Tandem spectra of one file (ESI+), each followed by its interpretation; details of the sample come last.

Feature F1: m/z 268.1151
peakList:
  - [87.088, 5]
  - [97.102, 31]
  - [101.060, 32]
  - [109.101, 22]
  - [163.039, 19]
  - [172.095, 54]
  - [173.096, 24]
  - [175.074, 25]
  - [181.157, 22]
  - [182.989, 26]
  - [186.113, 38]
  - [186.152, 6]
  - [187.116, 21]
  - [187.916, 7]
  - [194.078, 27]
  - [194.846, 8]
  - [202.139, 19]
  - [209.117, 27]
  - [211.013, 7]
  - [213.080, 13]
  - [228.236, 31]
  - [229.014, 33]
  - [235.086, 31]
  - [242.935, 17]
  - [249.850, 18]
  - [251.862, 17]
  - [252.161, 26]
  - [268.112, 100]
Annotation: Fragments with one fitting formula: 109.101 C8H13+, 97.102 C7H13+. Formula: undetermined. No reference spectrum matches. Observed at 180 s.

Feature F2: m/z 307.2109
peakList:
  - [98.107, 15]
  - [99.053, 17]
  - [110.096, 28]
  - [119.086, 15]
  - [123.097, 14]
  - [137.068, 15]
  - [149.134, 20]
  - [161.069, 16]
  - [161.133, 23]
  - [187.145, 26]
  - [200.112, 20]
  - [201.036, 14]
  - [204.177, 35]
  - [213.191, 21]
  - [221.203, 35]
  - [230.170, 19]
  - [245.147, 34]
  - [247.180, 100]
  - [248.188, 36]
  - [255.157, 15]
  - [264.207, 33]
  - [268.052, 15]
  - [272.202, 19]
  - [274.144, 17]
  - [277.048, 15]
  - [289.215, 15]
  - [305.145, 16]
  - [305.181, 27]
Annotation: Fragments with one fitting formula: 161.133 C12H17+, 119.086 C9H11+. Formula: undetermined. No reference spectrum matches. Observed at 235 s.

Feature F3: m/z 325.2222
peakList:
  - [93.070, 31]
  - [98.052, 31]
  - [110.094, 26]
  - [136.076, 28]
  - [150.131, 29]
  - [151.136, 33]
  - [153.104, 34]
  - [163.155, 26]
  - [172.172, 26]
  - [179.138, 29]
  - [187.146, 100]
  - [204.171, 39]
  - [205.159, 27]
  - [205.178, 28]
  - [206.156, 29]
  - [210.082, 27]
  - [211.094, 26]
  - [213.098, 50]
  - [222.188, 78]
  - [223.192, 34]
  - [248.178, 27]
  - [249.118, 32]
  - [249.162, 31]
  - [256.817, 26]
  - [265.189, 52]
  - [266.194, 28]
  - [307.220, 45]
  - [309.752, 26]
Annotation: Fragments with one fitting formula: 163.155 C6H19N4O+, 93.070 C7H9+. Formula: undetermined. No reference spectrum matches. Observed at 232 s.

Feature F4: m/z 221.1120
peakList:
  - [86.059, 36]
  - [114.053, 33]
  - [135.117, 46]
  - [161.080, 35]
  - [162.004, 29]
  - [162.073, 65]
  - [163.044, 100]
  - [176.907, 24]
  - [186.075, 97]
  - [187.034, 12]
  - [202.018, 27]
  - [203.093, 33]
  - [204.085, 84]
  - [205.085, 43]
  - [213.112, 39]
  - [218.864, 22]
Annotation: Losses from the precursor: NH3 to 204.085, H2O + NH3 to 186.075. Fragments with one fitting formula: 135.117 C10H15+, 86.059 C4H8NO+. Formula: undetermined. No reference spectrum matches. Observed at 85 s.

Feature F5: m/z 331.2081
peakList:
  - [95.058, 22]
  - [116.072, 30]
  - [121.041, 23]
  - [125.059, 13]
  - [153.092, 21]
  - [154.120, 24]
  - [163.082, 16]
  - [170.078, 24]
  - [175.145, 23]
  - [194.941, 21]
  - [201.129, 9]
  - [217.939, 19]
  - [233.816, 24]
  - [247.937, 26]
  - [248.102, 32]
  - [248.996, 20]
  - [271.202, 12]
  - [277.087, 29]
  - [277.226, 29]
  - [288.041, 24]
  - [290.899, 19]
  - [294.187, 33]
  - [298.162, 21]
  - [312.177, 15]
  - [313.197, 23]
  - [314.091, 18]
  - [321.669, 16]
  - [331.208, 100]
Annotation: Losses from the precursor: H2O to 313.197. Fragments with one fitting formula: 116.072 C5H10NO2+. Formula: undetermined. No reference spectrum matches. Observed at 206 s.

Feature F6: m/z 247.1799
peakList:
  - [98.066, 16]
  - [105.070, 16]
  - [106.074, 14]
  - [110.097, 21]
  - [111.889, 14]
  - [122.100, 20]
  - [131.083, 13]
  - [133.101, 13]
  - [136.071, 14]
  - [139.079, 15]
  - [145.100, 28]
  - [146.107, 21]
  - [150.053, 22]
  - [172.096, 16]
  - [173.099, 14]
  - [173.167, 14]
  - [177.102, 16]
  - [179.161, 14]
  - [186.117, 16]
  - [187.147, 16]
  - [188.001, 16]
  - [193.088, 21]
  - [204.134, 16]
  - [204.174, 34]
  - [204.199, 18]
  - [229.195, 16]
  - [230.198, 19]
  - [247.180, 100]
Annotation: Tentative composition C15H23N2O+. This ion alone may not settle the call. Some main peaks are unassigned, so the spectrum may be mixed. Observed at 240 s.

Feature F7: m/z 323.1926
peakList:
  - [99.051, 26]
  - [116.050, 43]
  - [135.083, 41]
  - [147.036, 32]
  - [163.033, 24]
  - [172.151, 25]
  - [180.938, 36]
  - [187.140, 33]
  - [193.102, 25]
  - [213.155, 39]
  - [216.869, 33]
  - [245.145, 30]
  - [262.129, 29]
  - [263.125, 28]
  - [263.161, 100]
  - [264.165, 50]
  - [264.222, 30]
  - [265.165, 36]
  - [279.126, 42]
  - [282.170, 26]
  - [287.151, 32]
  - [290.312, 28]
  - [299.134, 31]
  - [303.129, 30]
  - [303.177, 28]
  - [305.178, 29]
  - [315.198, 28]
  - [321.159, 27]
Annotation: Losses from the precursor: C6H6 to 245.145. Fragments with one fitting formula: 116.050 C8H6N+. Formula: undetermined. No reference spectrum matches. Observed at 245 s.

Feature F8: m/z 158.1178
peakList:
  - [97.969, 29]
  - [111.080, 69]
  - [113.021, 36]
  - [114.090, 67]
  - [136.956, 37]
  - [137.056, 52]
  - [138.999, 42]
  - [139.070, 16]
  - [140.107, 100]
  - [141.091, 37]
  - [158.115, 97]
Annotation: Losses from the precursor: NH3 to 141.091, H2O to 140.107. Ranked ion formulas (unconfirmed): C8H16NO2+ (score 0.86, explains 48%). Top candidate: [M+H]+ of C8H15NO2. Under C8H16NO2+: fragment formulas: 141.091 C8H13O2+, 140.107 C8H14NO+, 114.090 C6H12NO+, 111.080 C7H11O+. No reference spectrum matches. Observed at 136 s.

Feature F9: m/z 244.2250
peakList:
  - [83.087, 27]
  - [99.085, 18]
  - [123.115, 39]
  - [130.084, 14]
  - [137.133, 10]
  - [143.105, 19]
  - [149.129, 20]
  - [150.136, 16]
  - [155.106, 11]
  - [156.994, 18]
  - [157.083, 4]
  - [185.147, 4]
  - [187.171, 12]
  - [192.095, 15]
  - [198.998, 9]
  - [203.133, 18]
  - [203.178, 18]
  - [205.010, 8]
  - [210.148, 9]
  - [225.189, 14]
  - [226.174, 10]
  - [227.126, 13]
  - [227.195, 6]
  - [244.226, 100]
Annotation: Tentative composition C14H30NO2+. A better scan would help confirm this. Some main peaks are unassigned, so the spectrum may be mixed. Observed at 330 s.

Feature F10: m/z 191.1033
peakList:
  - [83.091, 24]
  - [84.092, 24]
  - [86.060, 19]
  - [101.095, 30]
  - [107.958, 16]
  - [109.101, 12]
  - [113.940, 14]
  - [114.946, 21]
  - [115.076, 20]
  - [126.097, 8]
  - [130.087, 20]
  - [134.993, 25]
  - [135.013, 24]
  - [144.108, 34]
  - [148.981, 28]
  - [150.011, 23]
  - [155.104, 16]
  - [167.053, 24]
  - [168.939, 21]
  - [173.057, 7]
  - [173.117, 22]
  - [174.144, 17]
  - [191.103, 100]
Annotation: Fragments with one fitting formula: 109.101 C8H13+, 86.060 C4H8NO+. Formula: undetermined. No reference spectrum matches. Observed at 212 s.

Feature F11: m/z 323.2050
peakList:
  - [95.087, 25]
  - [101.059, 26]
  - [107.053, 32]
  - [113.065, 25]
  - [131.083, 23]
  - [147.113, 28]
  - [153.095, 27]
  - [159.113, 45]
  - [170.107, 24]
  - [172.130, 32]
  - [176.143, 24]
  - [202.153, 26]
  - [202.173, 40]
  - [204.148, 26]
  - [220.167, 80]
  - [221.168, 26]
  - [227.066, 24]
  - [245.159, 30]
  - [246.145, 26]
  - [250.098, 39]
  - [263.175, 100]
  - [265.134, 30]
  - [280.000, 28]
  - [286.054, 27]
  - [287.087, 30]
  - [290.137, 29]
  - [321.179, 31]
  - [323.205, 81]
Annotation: Losses from the precursor: C6H6 to 245.159. Fragments with one fitting formula: 95.087 C7H11+. Formula: undetermined. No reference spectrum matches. Observed at 191 s.

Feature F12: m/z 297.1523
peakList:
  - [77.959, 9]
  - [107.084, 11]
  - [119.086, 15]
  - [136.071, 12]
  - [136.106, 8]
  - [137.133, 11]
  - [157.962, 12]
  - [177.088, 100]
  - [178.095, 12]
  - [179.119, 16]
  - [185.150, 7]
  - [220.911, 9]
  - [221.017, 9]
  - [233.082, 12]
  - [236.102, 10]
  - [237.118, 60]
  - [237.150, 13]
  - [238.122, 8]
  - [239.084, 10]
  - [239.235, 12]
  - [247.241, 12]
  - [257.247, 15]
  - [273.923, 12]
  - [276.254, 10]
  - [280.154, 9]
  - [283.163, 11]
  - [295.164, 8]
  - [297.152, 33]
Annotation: Fragments with one fitting formula: 137.133 C10H17+, 119.086 C9H11+. Formula: undetermined. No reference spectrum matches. Observed at 111 s.

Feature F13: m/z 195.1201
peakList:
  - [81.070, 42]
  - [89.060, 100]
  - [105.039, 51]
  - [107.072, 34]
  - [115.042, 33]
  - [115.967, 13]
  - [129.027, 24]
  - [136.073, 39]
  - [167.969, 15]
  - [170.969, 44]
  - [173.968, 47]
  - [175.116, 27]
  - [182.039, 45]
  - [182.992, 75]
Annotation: Fragments with one fitting formula: 81.070 C6H9+. Formula: undetermined. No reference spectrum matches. Observed at 115 s.

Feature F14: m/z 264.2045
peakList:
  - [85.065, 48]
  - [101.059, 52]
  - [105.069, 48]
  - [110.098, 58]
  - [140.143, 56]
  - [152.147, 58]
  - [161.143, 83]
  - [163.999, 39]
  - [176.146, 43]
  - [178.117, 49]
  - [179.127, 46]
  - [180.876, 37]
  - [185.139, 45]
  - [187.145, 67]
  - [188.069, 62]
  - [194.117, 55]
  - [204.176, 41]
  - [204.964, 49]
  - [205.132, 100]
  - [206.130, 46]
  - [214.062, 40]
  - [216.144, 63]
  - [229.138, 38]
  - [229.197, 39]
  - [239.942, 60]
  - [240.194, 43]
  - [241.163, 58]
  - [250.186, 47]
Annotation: Losses from the precursor: C3H9N to 205.132. Fragments with one fitting formula: 140.143 C9H18N+. Formula: undetermined. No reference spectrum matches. Observed at 203 s.

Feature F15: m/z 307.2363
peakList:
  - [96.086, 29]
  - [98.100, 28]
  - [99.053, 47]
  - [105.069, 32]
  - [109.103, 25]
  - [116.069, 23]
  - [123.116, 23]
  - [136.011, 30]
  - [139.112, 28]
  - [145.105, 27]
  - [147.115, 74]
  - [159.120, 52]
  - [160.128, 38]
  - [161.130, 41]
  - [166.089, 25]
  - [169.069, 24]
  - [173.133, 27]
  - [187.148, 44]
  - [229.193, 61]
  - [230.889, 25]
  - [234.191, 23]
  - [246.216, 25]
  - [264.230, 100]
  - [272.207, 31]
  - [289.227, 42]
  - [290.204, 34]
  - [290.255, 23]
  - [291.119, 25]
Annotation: Losses from the precursor: H2O to 289.227, HNCO to 264.230. Fragments with one fitting formula: 173.133 C13H17+, 116.069 C5H10NO2+. Formula: undetermined. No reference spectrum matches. Observed at 274 s.

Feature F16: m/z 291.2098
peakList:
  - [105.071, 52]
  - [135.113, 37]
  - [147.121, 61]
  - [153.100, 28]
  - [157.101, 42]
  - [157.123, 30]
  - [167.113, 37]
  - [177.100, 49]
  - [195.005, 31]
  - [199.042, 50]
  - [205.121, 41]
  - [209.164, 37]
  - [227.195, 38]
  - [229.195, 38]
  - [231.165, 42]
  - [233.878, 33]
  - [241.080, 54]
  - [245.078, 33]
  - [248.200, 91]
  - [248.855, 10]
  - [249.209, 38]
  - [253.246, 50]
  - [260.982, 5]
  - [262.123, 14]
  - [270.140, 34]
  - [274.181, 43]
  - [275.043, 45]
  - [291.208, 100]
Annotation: Losses from the precursor: CH2O2 + H2O to 227.195. Fragments with one fitting formula: 157.123 C9H17O2+. Formula: undetermined. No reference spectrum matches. Observed at 260 s.

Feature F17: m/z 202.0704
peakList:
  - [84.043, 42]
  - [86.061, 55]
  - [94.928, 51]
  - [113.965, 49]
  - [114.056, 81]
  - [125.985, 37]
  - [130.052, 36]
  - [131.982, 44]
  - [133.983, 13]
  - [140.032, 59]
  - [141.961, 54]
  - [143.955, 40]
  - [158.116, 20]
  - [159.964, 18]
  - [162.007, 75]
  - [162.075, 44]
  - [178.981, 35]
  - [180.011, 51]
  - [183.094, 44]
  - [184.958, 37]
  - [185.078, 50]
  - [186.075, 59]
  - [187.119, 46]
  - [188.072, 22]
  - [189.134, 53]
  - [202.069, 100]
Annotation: Fragments with one fitting formula: 114.056 C5H8NO2+, 86.061 C4H8NO+. Formula: undetermined. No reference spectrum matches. Observed at 68 s.

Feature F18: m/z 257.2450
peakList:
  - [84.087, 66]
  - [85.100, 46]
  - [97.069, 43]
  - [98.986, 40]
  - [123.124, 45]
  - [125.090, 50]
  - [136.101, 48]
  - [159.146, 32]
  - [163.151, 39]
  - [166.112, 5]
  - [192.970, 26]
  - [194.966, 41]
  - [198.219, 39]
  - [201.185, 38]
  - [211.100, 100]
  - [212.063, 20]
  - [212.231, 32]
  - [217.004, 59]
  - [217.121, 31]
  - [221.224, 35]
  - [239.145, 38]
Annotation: Tentative composition C16H33O2+. A better scan would help confirm this. Some main peaks are unassigned, so the spectrum may be mixed. Observed at 295 s.

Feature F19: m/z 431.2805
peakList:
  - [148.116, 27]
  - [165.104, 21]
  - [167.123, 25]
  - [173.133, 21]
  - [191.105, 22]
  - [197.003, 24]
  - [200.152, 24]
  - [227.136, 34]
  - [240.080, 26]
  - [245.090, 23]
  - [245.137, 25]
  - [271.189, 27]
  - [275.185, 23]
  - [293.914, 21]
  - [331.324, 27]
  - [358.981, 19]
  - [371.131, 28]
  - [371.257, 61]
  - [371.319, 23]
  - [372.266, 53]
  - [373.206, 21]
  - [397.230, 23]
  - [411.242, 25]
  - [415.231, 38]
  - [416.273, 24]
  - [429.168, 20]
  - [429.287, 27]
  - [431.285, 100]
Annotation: Losses from the precursor: C2H4O2 to 371.257. Fragments with one fitting formula: 173.133 C13H17+. Formula: undetermined. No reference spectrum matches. Observed at 271 s.

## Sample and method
Sample origin: Homo sapiens
Mass spectrometer: maXis
Time: week 0
Treatment: personal products before study
Method: C18 positive ESI, maXis Q-TOF
Material: skin swab, Arm
Clinical group: healthy
Study: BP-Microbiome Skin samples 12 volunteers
